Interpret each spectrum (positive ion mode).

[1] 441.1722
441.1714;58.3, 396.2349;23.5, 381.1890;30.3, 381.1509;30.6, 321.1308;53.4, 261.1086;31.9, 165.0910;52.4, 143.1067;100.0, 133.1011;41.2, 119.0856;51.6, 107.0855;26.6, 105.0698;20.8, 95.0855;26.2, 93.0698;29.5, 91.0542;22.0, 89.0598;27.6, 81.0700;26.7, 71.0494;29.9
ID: Losses from the precursor: C2H4O2 to 381.1509, C6H12O6 to 261.1086. By mass alone: 143.1067 C8H15O2+, 119.0856 C9H11+, 107.0855 C8H11+, 105.0698 C8H9+, 95.0855 C7H11+, 93.0698 C7H9+, 91.0542 C7H7+, 89.0598 C4H9O2+, 81.0700 C6H9+, 71.0494 C4H7O+. No formula scored well. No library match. RT = 4.4 min

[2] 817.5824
355.2632;82.4 C24H35O2+, 159.1167;25.7 C12H15+, 131.0855;46.9 C10H11+, 119.0855;23.2 C9H11+, 117.0698;25.2 C9H9+, 107.0491;24.8 C7H7O+, 105.0699;40.0 C8H9+, 97.0648;25.0 C6H9O+, 95.0855;28.1 C7H11+, 95.0491;40.2 C6H7O+, 93.0699;37.1 C7H9+, 91.0543;34.9 C7H7+, 83.0492;55.6 C5H7O+, 81.0700;40.0 C6H9+, 81.0336;100.0 C5H5O+, 79.0544;66.3 C6H7+, 67.0545;28.3 C5H7+, 55.0547;23.3 C4H7+
ID: Ion formula probably C48H81O10+. RT = 4.4 min

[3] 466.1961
466.1967;100.0 C25H28N3O6+ (precursor), 406.1765;20.0 C23H24N3O4+ (C2H4O2 lost), 304.1160;23.0, 285.1231;21.7 C16H17N2O3+ (C9H11NO3 lost), 253.1945;18.5 C19H25+, 201.1632;13.2 C15H21+, 163.0868;16.5 C9H11N2O+, 159.1170;13.5 C12H15+, 147.1167;14.1 C11H15+, 133.1012;13.4, 133.0860;12.8, 126.0219;29.3, 121.1012;16.2 C9H13+, 109.1012;14.3 C8H13+, 107.0856;13.9 C8H11+, 95.0855;18.9 C7H11+, 89.0597;18.5, 81.0700;19.7 C6H9+
ID: Ion formula probably C25H28N3O6+. This scan alone may not settle the call. RT = 4.4 min

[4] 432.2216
415.2852;100.0, 235.1325;61.5 C14H19O3+ (C6H15NO6 lost), 175.1118;95.2 C12H15O+, 157.1013;38.5 C12H13+, 155.0856;17.4 C12H11+, 145.1011;17.3 C11H13+, 133.1011;42.7, 133.0858;29.8, 131.0855;44.9 C10H11+, 119.0855;19.9 C9H11+, 117.0698;80.1 C9H9+, 105.0700;19.6 C8H9+, 95.0855;17.8 C7H11+, 95.0492;40.8 C6H7O+, 93.0699;25.4 C7H9+, 91.0542;16.4 C7H7+, 89.0597;46.7 C4H9O2+, 81.0700;21.8 C6H9+
ID: C20H34NO9+; most likely C20H30O9 as [M+NH4]+. No structure assigned. RT = 4.4 min

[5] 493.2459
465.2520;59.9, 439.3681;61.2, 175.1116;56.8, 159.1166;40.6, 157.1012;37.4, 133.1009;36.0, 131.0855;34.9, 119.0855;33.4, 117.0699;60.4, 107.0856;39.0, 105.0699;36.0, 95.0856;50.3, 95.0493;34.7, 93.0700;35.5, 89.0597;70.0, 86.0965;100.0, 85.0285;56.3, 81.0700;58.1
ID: Losses from the precursor: CO to 465.2520. By mass alone: 159.1166 C12H15+, 157.1012 C12H13+, 131.0855 C10H11+, 119.0855 C9H11+, 117.0699 C9H9+, 107.0856 C8H11+, 105.0699 C8H9+, 95.0856 C7H11+, 95.0493 C6H7O+, 93.0700 C7H9+, 89.0597 C4H9O2+, 86.0965 C5H12N+, 85.0285 C4H5O2+, 81.0700 C6H9+. No formula scored well. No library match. RT = 4.4 min

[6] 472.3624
419.3156;39.4 C26H43O4+ (2 H2O + NH3 lost), 402.3086;11.2, 401.3051;100.0 C26H41O3+ (H9NO3 lost), 383.2945;15.9 C26H39O2+ (H11NO4 lost), 365.2836;10.1, 253.1948;21.0 C19H25+, 227.1795;9.4 C17H23+, 213.1638;10.3 C16H21+, 159.1167;9.3 C12H15+, 145.1009;10.1 C11H13+, 145.0857;25.0 C7H13O3+, 135.1167;6.9 C10H15+, 121.1011;7.3 C9H13+, 119.0856;7.5 C9H11+, 107.0855;7.2 C8H11+, 95.0854;9.5 C7H11+, 93.0699;7.1 C7H9+, 81.0700;13.5 C6H9+
ID: C26H50NO6+; most likely C26H46O6 as [M+NH4]+. No structure assigned. Class: Steroids and steroid derivatives. RT = 4.4 min.
Ranked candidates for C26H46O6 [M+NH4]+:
0.44 27-Norcholestanehexol, CC(CCC(O)C(O)CO)C1CCC2C3C(O)CC4CC(O)CCC4(C)C3CC(O)C12C
0.56 other

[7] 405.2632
405.2636;66.5 C24H37O5+ (precursor), 387.2531;11.1 C24H35O4+ (H2O lost), 369.2425;100.0 C24H33O3+ (2 H2O lost), 351.2319;48.3 C24H31O2+ (3 H2O lost), 333.2210;34.8 C24H29O+ (H8O4 lost), 311.1997;13.6 C21H27O2+ (C3H10O3 lost), 293.1895;10.9 C21H25O+ (C3H12O4 lost), 268.1817;23.8 C19H24O+•, 241.1585;19.2 C17H21O+ (C7H16O4 lost), 227.1432;24.1 C16H19O+ (C8H18O4 lost), 209.1326;58.5 C16H17+ (C8H20O5 lost), 199.1481;10.4 C15H19+, 183.1167;10.2 C14H15+, 145.1011;13.2 C11H13+, 125.0597;9.8 C7H9O2+, 121.0648;14.0 C8H9O+, 119.0855;12.9 C9H11+, 97.0648;60.1 C6H9O+
ID: Tentatively 7alpha,12alpha-dihydroxy-3-oxochol-4-en-24-oate, CC(CCC(=O)O)C1CCC2C3C(O)CC4=CC(=O)CCC4(C)C3CC(O)C12C or a related isomer (C24H36O5, [M+H]+). Class: Steroids and steroid derivatives. RT = 4.5 min.
Ranked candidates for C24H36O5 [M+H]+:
0.36 7alpha,12alpha-dihydroxy-3-oxochol-4-en-24-oate, CC(CCC(=O)O)C1CCC2C3C(O)CC4=CC(=O)CCC4(C)C3CC(O)C12C
0.12 3alpha,12alpha-Dihydroxy-6-oxo-5beta-chol-7-en-24-oic Acid, CC(CCC(=O)O)C1CCC2C3=CC(=O)C4CC(O)CCC4(C)C3CC(O)C21C
0.52 other

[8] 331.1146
331.1149;100.0 C16H20NaO6+ (precursor), 151.1119;12.6 C10H15O+ (C6H5NaO5 lost), 144.1383;20.8, 133.1014;9.4, 127.1117;21.1 C8H15O+, 121.1012;8.8 C9H13+, 109.1012;18.0 C8H13+, 109.0648;13.8 C7H9O+, 107.0854;10.3 C8H11+, 97.0648;15.7 C6H9O+, 95.0854;15.0 C7H11+, 93.0700;13.0 C7H9+, 85.0285;50.0 C4H5O2+, 81.0700;13.7 C6H9+, 79.0543;8.4 C6H7+, 67.0545;11.2 C5H7+, 60.0812;18.1, 57.0703;19.9 C4H9+
ID: Ion formula probably C16H20NaO6+. RT = 4.5 min

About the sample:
Species: Homo sapiens
Mass spectrometer: Q Exactive
Study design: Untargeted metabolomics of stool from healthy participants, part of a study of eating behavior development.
Clinical group: healthy
Method: C18 RP-UHPLC, Q Exactive, positive mode
Extract: ethanol-water (9:1)
Material: stool
Title: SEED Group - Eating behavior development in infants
